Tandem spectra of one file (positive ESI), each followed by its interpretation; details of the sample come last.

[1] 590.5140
strong (>30%): 572.503 [C37H66NO3+]
medium (5-30%): 554.494 [C37H64NO2+]
Annotation: The ion is C37H68NO4+.

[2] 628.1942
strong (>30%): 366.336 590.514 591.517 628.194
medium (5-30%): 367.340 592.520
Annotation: Likely siloxane background ion. This scan alone may not settle the call.

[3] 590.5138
strong (>30%): 174.128 [C12H16N+] 572.504 [C37H66NO3+]
Annotation: The ion is C37H68NO4+. This scan alone may not settle the call.

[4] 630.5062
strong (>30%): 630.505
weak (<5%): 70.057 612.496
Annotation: Tentative composition C37H69NNaO5+.

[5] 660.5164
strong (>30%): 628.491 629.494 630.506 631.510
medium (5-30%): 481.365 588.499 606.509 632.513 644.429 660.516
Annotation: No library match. No formula scored well. Losses from the precursor: CH2O to 630.506, CH4O to 628.491.

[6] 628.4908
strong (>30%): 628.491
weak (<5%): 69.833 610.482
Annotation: The ion is C37H67NNaO5+. This ion alone may not settle the call.

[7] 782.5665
strong (>30%): 782.565 [C42H82NNaO8P+ (precursor)]
medium (5-30%): 86.096 [C5H12N+] 146.982 [C2H5NaO4P+] 599.501 [C37H68NaO4+] 723.493 [C39H73NaO8P+]
weak (<5%): 86.953 725.507
Annotation: Probably PC 34:1, C42H82NO8P, as [M+Na]+.

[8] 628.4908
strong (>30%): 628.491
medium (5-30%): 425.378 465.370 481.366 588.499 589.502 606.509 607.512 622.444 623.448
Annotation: The ion is C37H67NNaO5+. This ion alone may not settle the call.

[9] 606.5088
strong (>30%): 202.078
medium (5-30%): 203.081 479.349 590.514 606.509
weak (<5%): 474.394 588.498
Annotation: The ion is C37H68NO5+. This scan alone may not settle the call.

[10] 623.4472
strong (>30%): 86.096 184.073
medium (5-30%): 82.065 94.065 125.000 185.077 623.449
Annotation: The ion is C32H65NO8P+. The selected precursor is its M+1 isotope peak.

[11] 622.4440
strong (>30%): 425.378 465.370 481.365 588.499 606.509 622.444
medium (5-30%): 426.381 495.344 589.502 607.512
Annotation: The ion is C32H65NO8P+. This scan alone may not settle the call.

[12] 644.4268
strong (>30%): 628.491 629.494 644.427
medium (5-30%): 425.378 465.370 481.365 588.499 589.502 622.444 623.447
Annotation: The ion is C32H64NNaO8P+. This ion alone may not settle the call. Some main peaks are unassigned, so the spectrum may be mixed.

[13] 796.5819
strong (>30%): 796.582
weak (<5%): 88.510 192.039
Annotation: The ion is C43H84NNaO8P+. This ion alone may not settle the call.

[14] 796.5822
strong (>30%): 782.567 [C42H82NNaO8P+] 783.570 796.582 [C43H84NNaO8P+ (precursor)]
medium (5-30%): 784.578 785.583
Annotation: Tentatively CCCCCCC=CCCCCCCCCCCCC(=O)OC(COC(=O)CCCCCCCCCCCCCCC)COP(=O)(O)OCCN(C)C or a related isomer (C43H84NO8P, [M+Na]+). This ion alone may not settle the call.

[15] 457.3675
strong (>30%): 81.070 [C6H9+] 95.086 [C7H11+] 109.101 [C8H13+]
Annotation: The ion is C30H49O3+.
Ranked candidates for C30H48O3 [M+H]+: Momordicoside I aglycone, CC(CC=CC(C)(C)O)C1CCC2(C)C3C=CC45OCC3(CCC12C)C4CCC(O)C5(C)C 17% | CC(=O)OC1CCC2(C)C(=CC(=O)C3C2CCC2(C)C(C(C)CCCC(C)(C)C)CCC32)C1 4% | something else 79%

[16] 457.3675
strong (>30%): 81.070 [C6H9+] 95.086 [C7H11+]
Annotation: The ion is C30H49O3+.

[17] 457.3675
strong (>30%): 439.357 [C30H47O2+] 457.368 [C30H49O3+ (precursor)]
medium (5-30%): 109.101 [C8H13+]
Annotation: Likely formula C30H48O3 ([M+H]+, ion C30H49O3+).
Ranked candidates for C30H48O3 [M+H]+: Bryonolic acid, CC1(C(=O)O)CCC2(C)CCC3(C)C4=C(CCC3(C)C2C1)C1(C)CCC(O)C(C)(C)C1CC4 18% | something else 82%

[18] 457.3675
strong (>30%): 439.357 [C30H47O2+] 457.368 [C30H49O3+ (precursor)]
medium (5-30%): 109.101 [C8H13+]
Annotation: Likely formula C30H48O3 ([M+H]+, ion C30H49O3+).
Ranked candidates for C30H48O3 [M+H]+: Bryonolic acid, CC1(C(=O)O)CCC2(C)CCC3(C)C4=C(CCC3(C)C2C1)C1(C)CCC(O)C(C)(C)C1CC4 18% | something else 82%

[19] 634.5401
strong (>30%): 82.065 [C5H8N+] 94.065 [C6H8N+] 304.227 [C19H30NO2+] 598.520 [C39H68NO3+] 616.531 [C39H70NO4+]
Annotation: Tentative composition C39H72NO5+. This scan alone may not settle the call.

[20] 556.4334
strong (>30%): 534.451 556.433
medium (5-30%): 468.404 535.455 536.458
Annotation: Tentative composition C33H59NNaO4+. This ion alone may not settle the call.

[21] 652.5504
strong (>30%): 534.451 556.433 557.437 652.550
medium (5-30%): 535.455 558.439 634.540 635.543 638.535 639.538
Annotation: Tentative composition C39H74NO6+. This ion alone may not settle the call.

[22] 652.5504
strong (>30%): 94.065 [C6H8N+] 450.394 [C28H52NO3+]
Annotation: Tentative composition C39H74NO6+. This ion alone may not settle the call.

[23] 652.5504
strong (>30%): 94.065 138.091 450.394 [C28H52NO3+]
Annotation: Tentative composition C39H74NO6+.

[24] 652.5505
strong (>30%): 138.091 [C8H12NO+] 450.394 [C28H52NO3+] 616.530 [C39H70NO4+]
Annotation: Tentative composition C39H74NO6+.

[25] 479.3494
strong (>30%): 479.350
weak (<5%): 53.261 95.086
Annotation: The ion is C30H48NaO3+. This ion alone may not settle the call.

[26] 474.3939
strong (>30%): 95.049 [C6H7O+]
medium (5-30%): 190.122 [C12H16NO+]
Annotation: The ion is C30H52NO3+.

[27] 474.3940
strong (>30%): 421.348 [C30H45O+] 439.357 [C30H47O2+]
Annotation: The ion is C30H52NO3+. This scan alone may not settle the call.

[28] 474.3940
strong (>30%): 95.049 [C6H7O+] 190.123 [C12H16NO+] 474.394 [C30H52NO3+ (precursor)]
Annotation: The ion is C30H52NO3+.

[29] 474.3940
strong (>30%): 95.049 [C6H7O+] 190.123 [C12H16NO+] 474.395 [C30H52NO3+ (precursor)]
Annotation: The ion is C30H52NO3+.

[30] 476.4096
strong (>30%): 69.070 [C5H9+] 81.070 [C6H9+] 95.086 [C7H11+]
Annotation: The ion is C30H54NO3+.

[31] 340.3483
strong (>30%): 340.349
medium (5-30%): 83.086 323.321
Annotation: The ion is C22H44NO+. The selected precursor is its M+2 isotope peak.

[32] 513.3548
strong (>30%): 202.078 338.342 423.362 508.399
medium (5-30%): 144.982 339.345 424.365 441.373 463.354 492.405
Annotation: The ion is C30H50NaO5+. This scan alone may not settle the call.

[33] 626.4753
strong (>30%): 202.078 [C16H10+•] 338.342 [C22H44NO+] 423.362 [C30H47O+] 508.399 [C30H54NO5+]
medium (5-30%): 144.982 203.081 339.345 441.373 [C30H49O2+] 463.354 [C30H48NaO2+] 492.405 [C30H54NO4+]
Annotation: Tentative composition C37H65NNaO5+. This ion alone may not settle the call.

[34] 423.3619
strong (>30%): 423.362 [C30H47O+ (precursor)]
medium (5-30%): 405.351 [C30H45+]
weak (<5%): 406.355
Annotation: The ion is C30H47O+.
